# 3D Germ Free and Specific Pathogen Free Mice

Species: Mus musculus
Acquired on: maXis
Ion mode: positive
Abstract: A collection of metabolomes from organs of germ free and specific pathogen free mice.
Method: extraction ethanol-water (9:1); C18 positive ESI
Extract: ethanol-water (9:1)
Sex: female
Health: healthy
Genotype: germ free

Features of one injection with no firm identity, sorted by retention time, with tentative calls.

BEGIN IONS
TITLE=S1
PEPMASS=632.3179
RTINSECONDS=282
102.057 12
104.105 22
117.030 11
149.024 11 C8H5O3+
184.073 100
185.084 11 C12H11NO+•
198.993 11
226.144 12 C12H20NO3+
260.026 11
260.995 14
299.105 14 C14H20O5P+
369.059 14 C12H18O11P+
382.705 11
393.135 12
408.178 14 C17H31NO8P+
481.075 11
510.281 11 C23H45NO9P+
630.301 16
END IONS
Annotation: Best ion formula, uncertain: C30H51NO11P+. Estimated probability 0.78.

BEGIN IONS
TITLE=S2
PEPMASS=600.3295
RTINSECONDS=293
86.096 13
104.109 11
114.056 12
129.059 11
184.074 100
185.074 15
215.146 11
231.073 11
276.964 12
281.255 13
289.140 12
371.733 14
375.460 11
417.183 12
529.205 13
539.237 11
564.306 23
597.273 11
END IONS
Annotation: Best ion formula, uncertain: C30H51NO9P+.

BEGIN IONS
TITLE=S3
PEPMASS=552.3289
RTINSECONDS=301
86.097 13 C5H12N+
104.106 10 C5H14NO+
109.103 11
113.960 11
115.959 11
124.999 10 C2H6O4P+
152.116 10
154.001 11
173.023 21
184.072 100
185.074 30
211.147 14 C9H24O3P+
215.064 11
297.115 11
373.079 12
377.141 11
397.236 16 C18H38O7P+
534.311 16
END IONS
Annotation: Best ion formula, uncertain: C26H51NO9P+. Estimated probability 0.79.

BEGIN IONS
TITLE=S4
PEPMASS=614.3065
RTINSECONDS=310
104.107 37 C5H14NO+
107.049 12 C7H7O+
118.077 10
133.087 10
147.084 10
173.075 10
184.075 100
185.075 15
260.125 12
349.205 9
358.052 11
390.176 11
392.146 10
395.104 10
430.236 11
438.183 10
502.943 10
509.688 10
END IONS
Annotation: Best ion formula, uncertain: C28H50NNaO10P+. Another ion of the same compound would help confirm this. Estimated probability 0.63.

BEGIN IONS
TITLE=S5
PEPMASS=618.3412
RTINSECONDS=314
104.107 40 C5H14NO+
105.114 11
119.084 12
121.068 11
124.904 10
184.073 100
184.101 13
185.077 19
215.064 11
237.018 11
252.093 11
290.186 12 C18H26O3+•
320.130 11
382.157 28
439.262 12 C24H40O5P+
451.339 12 C27H47O5+
564.293 13 C26H47NO10P+ loss of C4H6
616.328 13
END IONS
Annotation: Best ion formula, uncertain: C30H53NO10P+. Likely class: Glycerophospholipids. Estimated probability 0.57.

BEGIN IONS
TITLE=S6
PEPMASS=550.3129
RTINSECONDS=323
86.096 9 C5H12N+
98.986 5
99.085 5
104.107 12 C5H14NO+
105.867 5
110.073 5
124.998 10
129.066 5
183.021 6 C8H8O3P+
184.073 100
185.073 10
186.100 5
263.118 5
402.148 5
416.972 7
433.127 5
532.402 6
550.314 17 C26H49NO9P+ precursor
END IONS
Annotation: Tentatively the lipid PC 18:1;O2 (C26H50NO10P, [M+H-H2O]+). Estimated probability 0.57.

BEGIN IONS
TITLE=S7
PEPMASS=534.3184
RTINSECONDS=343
86.094 18
104.110 12
130.075 10
145.099 23
173.120 10 C12H15N+•
182.049 14
184.075 100
185.074 12
191.057 10 C10H9NO3+•
195.061 10
204.098 12
240.150 12
322.143 11 C13H25NO6P+
336.871 10
342.936 10
401.101 12
509.006 10
534.323 24 C26H49NO8P+ precursor
END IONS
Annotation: Best ion formula, uncertain: C26H49NO8P+. Likely class: Glycerophospholipids. Estimated probability 0.81.

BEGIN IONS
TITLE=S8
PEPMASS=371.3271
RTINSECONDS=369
48.974 6
121.068 6
125.033 6
125.062 7
131.088 6
136.933 6
194.917 6
211.206 8 C14H27O+
211.230 5
218.236 6
267.915 7
268.262 100 C17H34NO+
269.264 23
271.084 10
271.271 11
289.357 8
309.832 7
319.213 6
END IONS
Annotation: Best ion formula, uncertain: C21H43N2O3+. Estimated probability 0.57.

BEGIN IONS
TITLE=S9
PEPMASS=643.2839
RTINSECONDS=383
54.067 12
105.071 11 C8H9+
164.099 10
184.082 15
231.083 18 C8H16NaO6+
283.019 91 C6H13NaO9P+
331.188 15
333.066 10
333.207 19 C20H29O4+
335.219 100 C18H32NaO4+
336.219 13
357.142 17 C15H27NaO6P+
373.175 14
381.155 11 C19H25O8+
385.267 29
386.281 11
582.015 11
643.284 25 C29H49NaO12P+ precursor
END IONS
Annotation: Tentatively the lipid LPI 20:4 (C29H49O12P, [M+Na]+). This scan alone may not settle the call. Estimated probability 0.66.

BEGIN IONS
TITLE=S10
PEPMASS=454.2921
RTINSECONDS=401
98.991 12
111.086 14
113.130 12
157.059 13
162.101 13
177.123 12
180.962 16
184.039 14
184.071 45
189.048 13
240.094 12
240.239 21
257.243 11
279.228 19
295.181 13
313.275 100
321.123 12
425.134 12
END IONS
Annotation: Best ion formula, uncertain: C21H45NO7P+.

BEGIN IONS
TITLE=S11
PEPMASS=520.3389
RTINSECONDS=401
86.098 16
104.108 27
146.982 17
165.125 7
184.073 100
185.078 9
234.948 8
239.060 7
258.109 10 C8H21NO6P+
313.272 29 C19H37O3+
314.278 22
316.089 8
361.654 7
459.243 13
460.253 11
502.324 8
518.323 8
520.334 29 C26H51NO7P+ precursor
END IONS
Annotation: Tentatively the lipid LPC 18:2 (C26H50NO7P, [M+H]+). This scan alone may not settle the call. Estimated probability 0.68.

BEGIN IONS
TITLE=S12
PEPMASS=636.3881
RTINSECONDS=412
52.078 5
63.067 6
96.110 9
184.074 100
185.077 12
314.275 7
315.269 6 C22H35O+
333.202 10
369.051 7
397.110 6
419.171 6
450.208 6
460.251 6
461.317 7 C28H46O3P+
478.329 7 C24H49NO6P+
557.054 6
633.379 6
636.385 12 C31H59NO10P+ precursor
END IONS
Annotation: Best ion formula, uncertain: C31H59NO10P+. Likely class: Glycerophospholipids. Estimated probability 0.57.

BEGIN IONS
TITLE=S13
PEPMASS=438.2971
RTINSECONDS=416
60.017 7
84.082 8 C5H10N+
96.920 7
97.067 7
104.993 6
152.057 6
155.011 8 C3H8O5P+
184.073 22
198.054 7
203.108 6 C13H15O2+
218.274 7
242.107 7
266.284 100 C18H36N+
267.287 17
284.293 39 C18H38NO+
285.300 8
286.298 6
420.281 15
END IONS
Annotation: Tentatively the lipid LPE O-16:1 (C21H44NO6P, [M+H]+). Estimated probability 0.57.

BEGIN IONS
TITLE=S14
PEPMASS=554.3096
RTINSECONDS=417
101.023 18 C4H5O3+
109.101 14 C8H13+
113.134 12
117.092 11
155.018 12 C3H7O7+
175.063 34 C10H9NO2+•
176.064 11
184.074 19
225.985 12
239.241 24
257.246 12 C16H33O2+
282.277 14
313.275 46 C19H37O3+
321.248 12
413.288 100 C23H41O6+
413.371 12
414.292 49
465.237 12
END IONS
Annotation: Best ion formula, uncertain: C25H49NO10P+. Likely class: Glycerophospholipids. Estimated probability 0.78.

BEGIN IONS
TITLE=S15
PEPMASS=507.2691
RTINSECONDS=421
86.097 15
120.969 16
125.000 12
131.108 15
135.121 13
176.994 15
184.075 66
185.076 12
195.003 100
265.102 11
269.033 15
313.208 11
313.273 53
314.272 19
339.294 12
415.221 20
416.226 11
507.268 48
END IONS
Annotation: Small ions: 86.097 C5H12N+.

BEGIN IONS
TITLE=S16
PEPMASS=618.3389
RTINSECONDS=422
86.096 12 C5H12N+
94.983 13
103.860 9
164.989 10
184.073 100
227.101 9
262.912 10
295.144 9
316.074 11
319.226 24 C20H31O3+
322.275 14 C20H36NO2+
333.207 16 C20H29O4+
339.291 10 C21H39O3+
351.247 18
435.274 12 C25H39O6+
519.346 10 C27H52O7P+ loss of C3HNO3
559.252 11
616.180 14
END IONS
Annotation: Best ion formula, uncertain: C30H53NO10P+. Estimated probability 0.81.

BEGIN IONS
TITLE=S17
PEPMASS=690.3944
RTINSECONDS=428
131.051 14
184.074 100
221.090 14
279.112 18
298.091 12 C13H16NO7+
341.202 14
341.304 14 C21H41O3+
349.232 68
350.232 15
365.207 16 C17H34O6P+
367.224 42 C17H36O6P+
368.224 33 C23H30NO3+
370.242 13
371.233 15 C20H36O4P+
394.254 14
507.327 13
631.317 15
690.385 21
END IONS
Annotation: Tentatively the lipid PC 26:4;O3 (C34H60NO11P, [M+H]+). This scan alone may not settle the call. Estimated probability 0.68.

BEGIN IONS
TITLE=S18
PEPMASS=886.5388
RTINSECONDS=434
85.036 9
104.109 8
124.999 7 C2H6O4P+
184.075 100
186.077 9
447.302 8
537.395 9 C35H53O4+
547.227 8
717.143 7
851.247 7
866.524 9
867.499 9
869.528 8
870.531 12
871.527 7
884.518 21
884.536 8
886.545 29 C46H81NO13P+ precursor
END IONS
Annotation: Best ion formula, uncertain: C46H81NO13P+. This scan alone may not settle the call. Estimated probability 0.78.

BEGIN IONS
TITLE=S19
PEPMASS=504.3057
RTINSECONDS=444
120.968 11 C2H2O4P+
146.013 15
184.071 11
195.004 31
235.167 10 C13H24NaO2+
292.031 10
341.161 10
341.305 68 C21H41O3+
342.308 16
343.301 17
381.296 17 C21H42NaO4+
443.254 22 C21H41NaO6P+ loss of C2H7NO
443.321 10
461.265 100 C21H43NaO7P+ loss of C2H5N
462.266 32
463.264 23
464.274 11
488.282 10
END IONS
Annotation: Likely the lipid LPE 18:0 (C23H48NO7P, [M+Na]+). Estimated probability 0.74.

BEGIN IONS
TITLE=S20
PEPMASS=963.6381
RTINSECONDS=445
99.079 6
184.073 39
185.077 6
268.267 5
291.218 7
312.318 6
341.306 33 C21H41O3+
388.431 6
421.282 9
464.312 33 C23H47NO6P+
466.313 6
482.324 100
483.325 32
484.327 11
504.315 9
505.143 6
872.529 6
958.524 6
END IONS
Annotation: Best ion formula, uncertain: C46H97N2O14P2+. This scan alone may not settle the call. Estimated probability 0.71.

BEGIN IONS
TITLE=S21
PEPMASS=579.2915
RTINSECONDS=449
133.064 8 C9H9O+
146.982 8
162.988 8
184.072 22
204.939 9
227.122 12
249.044 8
279.154 9
297.241 12
301.075 8
301.140 100 C16H22NaO4+
302.140 31
303.145 8
305.179 10
319.238 8
401.053 8
439.347 8
538.215 8
END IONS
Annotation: Best ion formula, uncertain: C32H44NaO8+. This scan alone may not settle the call. Estimated probability 0.83.

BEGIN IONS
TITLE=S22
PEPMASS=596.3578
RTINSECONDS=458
97.098 7
113.134 7
115.040 7
137.135 7
149.024 7 C8H5O3+
163.098 7
184.073 100
199.001 8 C4H8O7P+
267.267 15 C18H35O+
275.164 9 C17H23O3+
277.176 7
341.300 8
342.307 7
381.333 7
455.336 55 C26H47O6+
456.348 21
461.241 8
593.334 7
END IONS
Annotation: Best ion formula, uncertain: C28H55NO10P+. This scan alone may not settle the call. Estimated probability 0.83.

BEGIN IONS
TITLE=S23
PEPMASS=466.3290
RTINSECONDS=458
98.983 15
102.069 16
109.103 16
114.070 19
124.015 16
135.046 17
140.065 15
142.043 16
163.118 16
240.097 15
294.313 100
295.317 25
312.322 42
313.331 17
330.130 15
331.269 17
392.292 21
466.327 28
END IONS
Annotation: Best ion formula, uncertain: C23H49NO6P+.

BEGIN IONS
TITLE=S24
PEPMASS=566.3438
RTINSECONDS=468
80.097 12
85.029 24 C4H5O2+
86.095 10
97.104 11
110.061 11 C6H8NO+
142.034 11 C2H8NO6+
184.073 17
193.197 10
267.267 15 C18H35O+
294.314 27 C20H40N+
310.309 13 C20H40NO+
311.311 11
341.313 15
392.290 11 C20H43NO4P+
425.324 100 C25H45O5+
425.379 13
426.331 22
427.336 24 C25H48O3P+
END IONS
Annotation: Best ion formula, uncertain: C27H53NO9P+. Estimated probability 0.57.

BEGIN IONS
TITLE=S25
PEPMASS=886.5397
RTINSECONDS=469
110.030 8
184.074 100
185.081 7 C9H13O4+
264.025 7
341.302 18
414.228 8 C24H32NO5+
427.900 7
503.384 7 C28H56O5P+
530.403 7 C29H56NO7+
539.404 7
588.323 7
699.482 8
864.491 9
866.525 12
868.517 8
883.532 9
884.543 21
886.537 16 C46H81NO13P+ precursor
END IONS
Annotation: Best ion formula, uncertain: C46H81NO13P+. This scan alone may not settle the call. Estimated probability 0.79.
